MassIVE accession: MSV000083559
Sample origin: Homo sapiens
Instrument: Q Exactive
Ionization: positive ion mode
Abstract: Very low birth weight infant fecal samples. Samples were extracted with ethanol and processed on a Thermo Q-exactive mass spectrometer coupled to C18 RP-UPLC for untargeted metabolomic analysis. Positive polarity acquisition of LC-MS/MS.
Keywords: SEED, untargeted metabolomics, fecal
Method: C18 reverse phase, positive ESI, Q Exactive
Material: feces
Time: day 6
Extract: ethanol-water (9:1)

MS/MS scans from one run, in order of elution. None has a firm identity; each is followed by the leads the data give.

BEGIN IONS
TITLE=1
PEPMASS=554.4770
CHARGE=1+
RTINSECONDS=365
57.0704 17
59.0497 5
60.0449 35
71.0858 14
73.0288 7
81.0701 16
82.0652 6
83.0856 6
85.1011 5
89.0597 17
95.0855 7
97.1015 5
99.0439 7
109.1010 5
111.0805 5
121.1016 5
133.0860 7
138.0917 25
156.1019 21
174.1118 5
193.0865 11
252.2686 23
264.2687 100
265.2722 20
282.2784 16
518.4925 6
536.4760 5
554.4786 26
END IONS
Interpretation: Formula candidates: C33H64NO5+ (score 0.71, explains 91%). Under C33H64NO5+: fragments: 282.2784 C18H36NO+, 264.2687 C18H34N+, 252.2686 C17H34N+, 193.0865 C11H13O3+, 174.1118 C8H16NO3+, 156.1019 C8H14NO2+, 121.1016 C9H13+, 111.0805 C7H11O+, 109.1010 C8H13+, 99.0439 C5H7O2+, 97.1015 C7H13+, 95.0855 C7H11+, 85.1011 C6H13+, 83.0856 C6H11+, 81.0701 C6H9+, 73.0288 C3H5O2+, 71.0858 C5H11+, 59.0497 C3H7O+, 57.0704 C4H9+.

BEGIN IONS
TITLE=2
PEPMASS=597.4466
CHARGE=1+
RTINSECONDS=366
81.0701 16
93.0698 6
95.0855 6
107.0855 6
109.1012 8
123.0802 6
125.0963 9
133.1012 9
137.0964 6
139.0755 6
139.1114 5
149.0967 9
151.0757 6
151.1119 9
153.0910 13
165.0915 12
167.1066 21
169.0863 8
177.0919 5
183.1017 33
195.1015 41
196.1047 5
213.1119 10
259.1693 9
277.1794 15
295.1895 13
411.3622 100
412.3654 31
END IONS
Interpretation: By mass alone: 149.0967 C10H13O+, 137.0964 C9H13O+, 133.1012 C10H13+, 109.1012 C8H13+, 107.0855 C8H11+, 95.0855 C7H11+, 93.0698 C7H9+, 81.0701 C6H9+.

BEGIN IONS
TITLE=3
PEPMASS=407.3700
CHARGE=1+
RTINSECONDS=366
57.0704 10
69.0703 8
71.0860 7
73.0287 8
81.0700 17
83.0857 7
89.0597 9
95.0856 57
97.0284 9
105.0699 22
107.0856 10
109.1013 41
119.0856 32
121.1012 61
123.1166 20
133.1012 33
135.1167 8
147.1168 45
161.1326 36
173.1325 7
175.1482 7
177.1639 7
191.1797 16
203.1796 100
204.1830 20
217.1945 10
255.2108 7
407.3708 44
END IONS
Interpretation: By mass alone: 173.1325 C13H17+, 161.1326 C12H17+, 147.1168 C11H15+, 135.1167 C10H15+, 133.1012 C10H13+, 123.1166 C9H15+, 121.1012 C9H13+, 119.0856 C9H11+, 109.1013 C8H13+, 107.0856 C8H11+, 105.0699 C8H9+, 95.0856 C7H11+, 89.0597 C4H9O2+, 83.0857 C6H11+, 81.0700 C6H9+, 73.0287 C3H5O2+, 71.0860 C5H11+, 69.0703 C5H9+, 57.0704 C4H9+.

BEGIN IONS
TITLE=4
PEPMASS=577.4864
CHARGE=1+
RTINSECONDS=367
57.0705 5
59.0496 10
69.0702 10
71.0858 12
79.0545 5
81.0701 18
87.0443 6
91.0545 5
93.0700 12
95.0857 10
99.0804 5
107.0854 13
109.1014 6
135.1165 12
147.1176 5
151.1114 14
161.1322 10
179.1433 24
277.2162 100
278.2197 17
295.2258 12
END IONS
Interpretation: Best ion formula, uncertain: C36H65O5+.
Peak assignments: 295.2258 = C18H31O3+; 277.2162 = C18H29O2+; 179.1433 = C12H19O+; 161.1322 = C12H17+; 151.1114 = C10H15O+; 147.1176 = C11H15+; 135.1165 = C10H15+; 109.1014 = C8H13+; 107.0854 = C8H11+; 99.0804 = C6H11O+; 95.0857 = C7H11+; 93.0700 = C7H9+; 91.0545 = C7H7+; 87.0443 = C4H7O2+; 81.0701 = C6H9+; 79.0545 = C6H7+; 71.0858 = C5H11+; 69.0702 = C5H9+; 59.0496 = C3H7O+; 57.0705 = C4H9+

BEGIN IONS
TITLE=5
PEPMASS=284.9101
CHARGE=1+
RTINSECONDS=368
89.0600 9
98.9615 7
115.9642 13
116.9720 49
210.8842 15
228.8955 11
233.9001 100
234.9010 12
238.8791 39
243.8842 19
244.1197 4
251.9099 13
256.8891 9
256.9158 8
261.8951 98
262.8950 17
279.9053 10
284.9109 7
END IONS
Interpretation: Reads as inorganic or metal-containing ion.

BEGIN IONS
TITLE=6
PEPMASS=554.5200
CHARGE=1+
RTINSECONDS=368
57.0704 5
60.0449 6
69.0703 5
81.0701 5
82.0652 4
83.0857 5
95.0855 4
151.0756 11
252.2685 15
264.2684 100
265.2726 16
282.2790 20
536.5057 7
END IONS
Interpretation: By mass alone: 69.0703 C5H9+, 60.0449 C2H6NO+, 57.0704 C4H9+.

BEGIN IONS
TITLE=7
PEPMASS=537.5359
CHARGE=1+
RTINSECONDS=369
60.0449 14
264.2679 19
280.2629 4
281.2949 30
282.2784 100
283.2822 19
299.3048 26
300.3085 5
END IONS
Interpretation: [M+H]+ of C34H68N2O2; a weak lead is N-[2-(hexadecanoylamino)ethyl]hexadecanamide, CCCCCCCCCCCCCCCC(=O)NCCNC(=O)CCCCCCCCCCCCCCC or something close to it. Class: Fatty Acyls.
Ranked candidates for C34H68N2O2 [M+H]+: N-[2-(hexadecanoylamino)ethyl]hexadecanamide, CCCCCCCCCCCCCCCC(=O)NCCNC(=O)CCCCCCCCCCCCCCC: 0.66; something else: 0.34
Peak assignments: 299.3048 = C18H39N2O+; 282.2784 = C18H36NO+; 281.2949 = C18H37N2+; 280.2629 = C18H34NO+; 264.2679 = C18H34N+; 60.0449 = C2H6NO+

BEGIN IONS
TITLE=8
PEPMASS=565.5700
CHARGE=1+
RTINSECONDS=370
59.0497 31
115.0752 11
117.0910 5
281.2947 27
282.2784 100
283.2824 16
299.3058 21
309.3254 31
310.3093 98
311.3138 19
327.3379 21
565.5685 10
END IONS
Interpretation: Likely N-[2-(hexadecanoylamino)ethyl]octadecanamide, CCCCCCCCCCCCCCCCCC(=O)NCCNC(=O)CCCCCCCCCCCCCCC or a close isomer (C36H72N2O2, [M+H]+).
Ranked candidates for C36H72N2O2 [M+H]+: N-[2-(hexadecanoylamino)ethyl]octadecanamide, CCCCCCCCCCCCCCCCCC(=O)NCCNC(=O)CCCCCCCCCCCCCCC: 0.78; something else: 0.22
Peak assignments: 565.5685 = C36H73N2O2+ (precursor); 327.3379 = C20H43N2O+; 310.3093 = C20H40NO+; 309.3254 = C20H41N2+; 299.3058 = C18H39N2O+; 282.2784 = C18H36NO+; 281.2947 = C18H37N2+; 117.0910 = C6H13O2+; 115.0752 = C6H11O2+; 59.0497 = C3H7O+

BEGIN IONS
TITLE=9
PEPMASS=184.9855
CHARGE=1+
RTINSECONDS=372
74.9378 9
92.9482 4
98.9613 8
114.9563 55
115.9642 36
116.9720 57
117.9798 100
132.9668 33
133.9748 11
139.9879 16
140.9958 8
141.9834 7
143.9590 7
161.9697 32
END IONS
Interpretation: Reads as inorganic or metal-containing ion.

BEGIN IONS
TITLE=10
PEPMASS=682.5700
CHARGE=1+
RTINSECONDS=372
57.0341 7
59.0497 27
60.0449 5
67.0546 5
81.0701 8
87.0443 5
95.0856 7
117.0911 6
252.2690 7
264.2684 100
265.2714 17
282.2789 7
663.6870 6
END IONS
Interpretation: By mass alone: 95.0856 C7H11+, 87.0443 C4H7O2+, 81.0701 C6H9+, 67.0546 C5H7+, 60.0449 C2H6NO+, 59.0497 C3H7O+, 57.0341 C3H5O+.

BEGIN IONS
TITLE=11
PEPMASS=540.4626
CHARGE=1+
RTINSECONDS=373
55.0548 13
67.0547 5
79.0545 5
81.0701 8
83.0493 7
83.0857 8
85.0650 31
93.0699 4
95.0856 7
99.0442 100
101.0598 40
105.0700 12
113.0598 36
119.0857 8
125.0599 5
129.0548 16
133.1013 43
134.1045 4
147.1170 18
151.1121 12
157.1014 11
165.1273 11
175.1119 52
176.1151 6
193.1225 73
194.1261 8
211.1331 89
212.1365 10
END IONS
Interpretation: Best ion formula, uncertain: C32H62NO5+.
Peak assignments: 211.1331 = C12H19O3+; 193.1225 = C12H17O2+; 175.1119 = C12H15O+; 165.1273 = C11H17O+; 157.1014 = C12H13+; 151.1121 = C10H15O+; 147.1170 = C11H15+; 133.1013 = C10H13+; 129.0548 = C6H9O3+; 125.0599 = C7H9O2+; 119.0857 = C9H11+; 113.0598 = C6H9O2+; 105.0700 = C8H9+; 101.0598 = C5H9O2+; 99.0442 = C5H7O2+; 95.0856 = C7H11+; 93.0699 = C7H9+; 85.0650 = C5H9O+; 83.0857 = C6H11+; 83.0493 = C5H7O+; 81.0701 = C6H9+; 79.0545 = C6H7+; 67.0547 = C5H7+; 55.0548 = C4H7+

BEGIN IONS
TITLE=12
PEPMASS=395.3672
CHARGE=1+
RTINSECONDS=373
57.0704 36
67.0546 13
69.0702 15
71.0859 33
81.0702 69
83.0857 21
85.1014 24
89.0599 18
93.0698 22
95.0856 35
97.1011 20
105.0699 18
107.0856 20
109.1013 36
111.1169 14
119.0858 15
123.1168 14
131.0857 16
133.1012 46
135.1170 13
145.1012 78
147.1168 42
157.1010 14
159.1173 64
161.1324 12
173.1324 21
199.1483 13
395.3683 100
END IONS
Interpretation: Ion C29H47+, likely [M+H-2H2O]+ of C29H50O2; structure open.
Peak assignments: 395.3683 = C29H47+ (precursor); 199.1483 = C15H19+; 173.1324 = C13H17+; 161.1324 = C12H17+; 159.1173 = C12H15+; 157.1010 = C12H13+; 147.1168 = C11H15+; 145.1012 = C11H13+; 135.1170 = C10H15+; 133.1012 = C10H13+; 131.0857 = C10H11+; 123.1168 = C9H15+; 119.0858 = C9H11+; 111.1169 = C8H15+; 109.1013 = C8H13+; 107.0856 = C8H11+; 105.0699 = C8H9+; 97.1011 = C7H13+; 95.0856 = C7H11+; 93.0698 = C7H9+; 85.1014 = C6H13+; 83.0857 = C6H11+; 81.0702 = C6H9+; 71.0859 = C5H11+; 69.0702 = C5H9+; 67.0546 = C5H7+; 57.0704 = C4H9+

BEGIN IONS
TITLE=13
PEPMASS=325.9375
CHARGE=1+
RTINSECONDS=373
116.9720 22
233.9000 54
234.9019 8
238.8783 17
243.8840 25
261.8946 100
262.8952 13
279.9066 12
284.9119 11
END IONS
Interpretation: Reads as inorganic or metal-containing ion.

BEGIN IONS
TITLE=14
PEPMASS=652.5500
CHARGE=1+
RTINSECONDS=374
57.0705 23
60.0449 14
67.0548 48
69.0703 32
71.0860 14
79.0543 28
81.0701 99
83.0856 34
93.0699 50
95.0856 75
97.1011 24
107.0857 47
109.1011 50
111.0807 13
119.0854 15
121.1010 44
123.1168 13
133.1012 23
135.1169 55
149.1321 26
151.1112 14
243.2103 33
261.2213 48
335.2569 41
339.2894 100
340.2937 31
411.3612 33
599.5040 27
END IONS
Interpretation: Best ion formula, uncertain: C39H74NO6+.
Peak assignments: 599.5040 = C39H67O4+ loss of 2 H2O + NH3; 339.2894 = C21H39O3+; 335.2569 = C21H35O3+; 261.2213 = C18H29O+; 243.2103 = C18H27+; 151.1112 = C10H15O+; 149.1321 = C11H17+; 135.1169 = C10H15+; 133.1012 = C10H13+; 123.1168 = C9H15+; 121.1010 = C9H13+; 119.0854 = C9H11+; 111.0807 = C7H11O+; 109.1011 = C8H13+; 107.0857 = C8H11+; 97.1011 = C7H13+; 95.0856 = C7H11+; 93.0699 = C7H9+; 83.0856 = C6H11+; 81.0701 = C6H9+; 79.0543 = C6H7+; 71.0860 = C5H11+; 69.0703 = C5H9+; 67.0548 = C5H7+; 57.0705 = C4H9+

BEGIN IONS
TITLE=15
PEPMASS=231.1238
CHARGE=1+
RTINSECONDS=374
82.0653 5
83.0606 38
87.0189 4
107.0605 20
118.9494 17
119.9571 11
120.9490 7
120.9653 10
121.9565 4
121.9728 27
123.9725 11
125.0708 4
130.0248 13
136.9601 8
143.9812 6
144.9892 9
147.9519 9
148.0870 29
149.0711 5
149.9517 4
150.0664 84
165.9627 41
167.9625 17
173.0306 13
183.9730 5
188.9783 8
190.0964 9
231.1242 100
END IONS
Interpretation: Ion C12H15N4O+, likely [M+H]+ of C12H14N4O; structure open. A better scan would help confirm this.
Peak assignments: 231.1242 = C12H15N4O+ (precursor); 190.0964 = C10H12N3O+ loss of C2H3N; 150.0664 = C7H8N3O+ loss of C5H7N; 149.0711 = C8H9N2O+ loss of C4H6N2; 148.0870 = C8H10N3+ loss of C4H5NO; 125.0708 = C6H9N2O+; 107.0605 = C6H7N2+; 83.0606 = C4H7N2+; 82.0653 = C5H8N+

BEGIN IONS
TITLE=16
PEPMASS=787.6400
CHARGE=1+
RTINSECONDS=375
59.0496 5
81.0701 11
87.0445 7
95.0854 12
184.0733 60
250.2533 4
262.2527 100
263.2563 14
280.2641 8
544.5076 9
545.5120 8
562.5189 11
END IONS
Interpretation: By mass alone: 95.0854 C7H11+, 87.0445 C4H7O2+, 81.0701 C6H9+, 59.0496 C3H7O+.

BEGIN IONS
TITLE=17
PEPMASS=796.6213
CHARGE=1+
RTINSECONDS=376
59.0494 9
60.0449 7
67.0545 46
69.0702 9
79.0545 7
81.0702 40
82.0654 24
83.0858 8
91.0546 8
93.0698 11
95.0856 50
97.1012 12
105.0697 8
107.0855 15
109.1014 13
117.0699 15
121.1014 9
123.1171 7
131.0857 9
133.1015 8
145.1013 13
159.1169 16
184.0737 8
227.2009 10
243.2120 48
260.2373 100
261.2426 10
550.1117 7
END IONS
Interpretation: Best ion formula, uncertain: C46H87NO7P+.
Peak assignments: 260.2373 = C18H30N+; 243.2120 = C18H27+; 227.2009 = C14H27O2+; 184.0737 = C5H15NO4P+; 159.1169 = C12H15+; 145.1013 = C11H13+; 133.1015 = C10H13+; 131.0857 = C10H11+; 123.1171 = C9H15+; 121.1014 = C9H13+; 117.0699 = C9H9+; 109.1014 = C8H13+; 107.0855 = C8H11+; 105.0697 = C8H9+; 97.1012 = C7H13+; 95.0856 = C7H11+; 93.0698 = C7H9+; 91.0546 = C7H7+; 83.0858 = C6H11+; 82.0654 = C5H8N+; 81.0702 = C6H9+; 79.0545 = C6H7+; 69.0702 = C5H9+; 67.0545 = C5H7+; 60.0449 = C2H6NO+; 59.0494 = C3H7O+

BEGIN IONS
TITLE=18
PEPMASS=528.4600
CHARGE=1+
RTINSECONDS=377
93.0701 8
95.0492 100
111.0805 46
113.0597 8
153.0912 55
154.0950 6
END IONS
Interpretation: By mass alone: 93.0701 C7H9+. Formula candidates: C31H62NO5+ (score 0.42, explains 78%).

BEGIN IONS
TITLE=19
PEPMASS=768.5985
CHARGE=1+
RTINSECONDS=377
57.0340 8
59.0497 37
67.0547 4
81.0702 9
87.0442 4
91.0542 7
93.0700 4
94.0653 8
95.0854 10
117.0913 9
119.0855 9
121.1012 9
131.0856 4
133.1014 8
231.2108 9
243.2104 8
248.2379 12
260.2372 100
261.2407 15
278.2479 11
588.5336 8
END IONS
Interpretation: A weak lead: HexCer 38:3;O3, C44H81NO9, [M+H]+. A better scan would help confirm this.
Peak assignments: 588.5336 = C38H70NO3+; 278.2479 = C18H32NO+; 260.2372 = C18H30N+; 248.2379 = C17H30N+; 243.2104 = C18H27+; 231.2108 = C17H27+; 133.1014 = C10H13+; 131.0856 = C10H11+; 121.1012 = C9H13+; 119.0855 = C9H11+; 117.0913 = C6H13O2+; 95.0854 = C7H11+; 94.0653 = C6H8N+; 93.0700 = C7H9+; 91.0542 = C7H7+; 87.0442 = C4H7O2+; 81.0702 = C6H9+; 67.0547 = C5H7+; 59.0497 = C3H7O+; 57.0340 = C3H5O+
